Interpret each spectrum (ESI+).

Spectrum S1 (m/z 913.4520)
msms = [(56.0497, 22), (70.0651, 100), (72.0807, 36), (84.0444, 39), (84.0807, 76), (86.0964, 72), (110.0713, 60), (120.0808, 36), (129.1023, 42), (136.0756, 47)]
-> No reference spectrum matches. Formula: undetermined. By mass alone: 136.0756 C8H10NO+, 110.0713 C5H8N3+, 86.0964 C5H12N+, 84.0807 C5H10N+, 84.0444 C4H6NO+, 72.0807 C4H10N+, 70.0651 C4H8N+, 56.0497 C3H6N+. Retention 4.8 min.

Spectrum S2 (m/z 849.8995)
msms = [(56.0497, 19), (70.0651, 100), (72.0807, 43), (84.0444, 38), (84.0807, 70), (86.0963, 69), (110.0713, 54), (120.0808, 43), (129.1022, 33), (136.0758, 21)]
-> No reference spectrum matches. Formula: undetermined. By mass alone: 136.0758 C8H10NO+, 110.0713 C5H8N3+, 86.0963 C5H12N+, 84.0807 C5H10N+, 84.0444 C4H6NO+, 72.0807 C4H10N+, 70.0651 C4H8N+, 56.0497 C3H6N+. Retention 4.8 min.

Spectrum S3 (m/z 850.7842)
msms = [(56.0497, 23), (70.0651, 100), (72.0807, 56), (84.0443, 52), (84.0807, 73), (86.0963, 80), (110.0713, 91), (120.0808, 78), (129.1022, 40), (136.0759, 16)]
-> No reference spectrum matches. Formula: undetermined. By mass alone: 136.0759 C8H10NO+, 110.0713 C5H8N3+, 86.0963 C5H12N+, 84.0807 C5H10N+, 84.0443 C4H6NO+, 72.0807 C4H10N+, 70.0651 C4H8N+, 56.0497 C3H6N+. Retention 4.8 min.

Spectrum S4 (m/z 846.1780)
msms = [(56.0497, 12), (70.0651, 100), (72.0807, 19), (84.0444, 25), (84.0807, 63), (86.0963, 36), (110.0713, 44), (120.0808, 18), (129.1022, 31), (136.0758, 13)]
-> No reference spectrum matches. Formula: undetermined. By mass alone: 136.0758 C8H10NO+, 110.0713 C5H8N3+, 86.0963 C5H12N+, 84.0807 C5H10N+, 84.0444 C4H6NO+, 72.0807 C4H10N+, 70.0651 C4H8N+, 56.0497 C3H6N+. Retention 4.8 min.

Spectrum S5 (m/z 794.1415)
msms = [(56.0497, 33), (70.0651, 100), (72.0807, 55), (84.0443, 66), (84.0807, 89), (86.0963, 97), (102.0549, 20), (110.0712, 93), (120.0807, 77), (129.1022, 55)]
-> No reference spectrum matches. Formula: undetermined. By mass alone: 110.0712 C5H8N3+, 102.0549 C4H8NO2+, 86.0963 C5H12N+, 84.0807 C5H10N+, 84.0443 C4H6NO+, 72.0807 C4H10N+, 70.0651 C4H8N+, 56.0497 C3H6N+. Retention 4.8 min.

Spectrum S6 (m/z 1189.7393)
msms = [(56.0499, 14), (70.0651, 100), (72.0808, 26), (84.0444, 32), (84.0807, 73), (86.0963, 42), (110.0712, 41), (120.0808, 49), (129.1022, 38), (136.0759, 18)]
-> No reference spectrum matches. Formula: undetermined. By mass alone: 136.0759 C8H10NO+, 110.0712 C5H8N3+, 86.0963 C5H12N+, 84.0807 C5H10N+, 84.0444 C4H6NO+, 72.0808 C4H10N+, 70.0651 C4H8N+, 56.0499 C3H6N+. Retention 4.8 min.

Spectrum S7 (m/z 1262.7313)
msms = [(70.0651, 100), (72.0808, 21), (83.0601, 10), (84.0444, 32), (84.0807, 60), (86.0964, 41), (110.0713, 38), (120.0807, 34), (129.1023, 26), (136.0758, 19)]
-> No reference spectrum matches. Formula: undetermined. By mass alone: 136.0758 C8H10NO+, 110.0713 C5H8N3+, 86.0964 C5H12N+, 84.0807 C5H10N+, 84.0444 C4H6NO+, 83.0601 C4H7N2+, 72.0808 C4H10N+, 70.0651 C4H8N+. Retention 4.8 min.

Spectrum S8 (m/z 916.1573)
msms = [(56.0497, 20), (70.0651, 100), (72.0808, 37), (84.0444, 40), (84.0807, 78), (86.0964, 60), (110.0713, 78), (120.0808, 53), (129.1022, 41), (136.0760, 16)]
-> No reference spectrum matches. Formula: undetermined. By mass alone: 136.0760 C8H10NO+, 110.0713 C5H8N3+, 86.0964 C5H12N+, 84.0807 C5H10N+, 84.0444 C4H6NO+, 72.0808 C4H10N+, 70.0651 C4H8N+, 56.0497 C3H6N+. Retention 4.8 min.

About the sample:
Species: Mus musculus
Instrument: Q Exactive
Sample metadata: extract: 70% methanol; material: liver
Data set: BAAT knockout mouse metabolome
Repository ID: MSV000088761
